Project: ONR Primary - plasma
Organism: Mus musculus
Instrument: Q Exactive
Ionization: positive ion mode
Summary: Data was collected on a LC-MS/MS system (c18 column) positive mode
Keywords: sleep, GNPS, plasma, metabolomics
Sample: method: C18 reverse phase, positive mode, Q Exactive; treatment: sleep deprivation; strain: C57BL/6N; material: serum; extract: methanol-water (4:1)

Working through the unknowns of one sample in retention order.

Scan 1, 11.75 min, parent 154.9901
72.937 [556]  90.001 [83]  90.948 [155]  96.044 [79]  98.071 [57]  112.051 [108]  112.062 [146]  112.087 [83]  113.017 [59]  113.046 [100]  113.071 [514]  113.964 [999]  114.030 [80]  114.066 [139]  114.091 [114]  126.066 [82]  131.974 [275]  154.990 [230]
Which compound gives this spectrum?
Probably not a sample metabolite as such: iron adduct ion, FeC4H7N2O+.

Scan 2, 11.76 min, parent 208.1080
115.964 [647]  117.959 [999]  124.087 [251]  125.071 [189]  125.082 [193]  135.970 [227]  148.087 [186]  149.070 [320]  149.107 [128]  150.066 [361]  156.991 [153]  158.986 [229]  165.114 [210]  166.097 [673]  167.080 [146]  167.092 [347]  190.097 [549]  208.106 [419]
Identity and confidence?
Best ion formula, uncertain: C10H14N3O2+.

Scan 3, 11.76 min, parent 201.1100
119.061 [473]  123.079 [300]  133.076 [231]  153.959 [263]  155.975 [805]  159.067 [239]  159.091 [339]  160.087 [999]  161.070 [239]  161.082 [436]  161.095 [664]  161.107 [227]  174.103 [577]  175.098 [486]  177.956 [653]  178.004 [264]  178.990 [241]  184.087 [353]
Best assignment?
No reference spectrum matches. No formula scored well. By mass alone: 133.076 C8H9N2+, 119.061 C7H7N2+.

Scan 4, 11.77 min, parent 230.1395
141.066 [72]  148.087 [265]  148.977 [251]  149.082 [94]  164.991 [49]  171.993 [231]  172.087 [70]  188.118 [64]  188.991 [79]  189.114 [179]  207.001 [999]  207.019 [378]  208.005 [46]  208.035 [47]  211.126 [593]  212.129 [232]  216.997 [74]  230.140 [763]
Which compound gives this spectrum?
Composition C12H16N5+; not identified further. A better scan would help confirm this. Some main peaks are unassigned, so the spectrum may be mixed.

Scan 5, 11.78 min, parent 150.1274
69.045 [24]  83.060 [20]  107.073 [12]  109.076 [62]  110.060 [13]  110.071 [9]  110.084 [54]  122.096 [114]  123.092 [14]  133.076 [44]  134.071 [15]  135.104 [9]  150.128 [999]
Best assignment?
Composition C10H16N+; not identified further.

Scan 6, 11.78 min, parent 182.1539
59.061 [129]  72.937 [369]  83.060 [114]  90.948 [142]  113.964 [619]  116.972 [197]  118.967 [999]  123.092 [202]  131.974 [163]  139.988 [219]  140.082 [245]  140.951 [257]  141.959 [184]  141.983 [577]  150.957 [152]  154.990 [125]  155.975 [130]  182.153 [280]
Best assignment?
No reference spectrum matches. No formula scored well. By mass alone: 123.092 C7H11N2+.

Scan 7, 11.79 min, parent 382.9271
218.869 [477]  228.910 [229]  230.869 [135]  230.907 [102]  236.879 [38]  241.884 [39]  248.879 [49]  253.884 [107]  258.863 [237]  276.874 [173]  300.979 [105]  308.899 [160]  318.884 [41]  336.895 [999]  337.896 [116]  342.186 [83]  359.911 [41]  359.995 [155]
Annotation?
Likely inorganic or metal-containing ion.

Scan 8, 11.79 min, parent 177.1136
58.066 [69][C3H8N+ (loss of C6H5N3)]  91.054 [50][C7H7+ (loss of C2H6N4)]  95.060 [81][C5H7N2+ (loss of C4H6N2)]  109.076 [57][C6H9N2+ (loss of C3H4N2)]  119.049 [192]  119.060 [50][C7H7N2+ (loss of C2H6N2)]  135.092 [107][C8H11N2+ (loss of CH2N2)]  136.087 [244][C7H10N3+ (loss of C2H3N)]  137.095 [77][C7H11N3+•]  148.087 [45][C8H10N3+ (loss of CH3N)]  148.112 [79]  150.103 [84][C8H12N3+ (loss of HCN)]  153.008 [165]  153.980 [49]  155.007 [283]  160.087 [57][C9H10N3+ (loss of NH3)]  161.107 [71]  177.114 [999][C9H13N4+ precursor]
Identity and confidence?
Best ion formula, uncertain: C9H13N4+. A better scan would help confirm this.
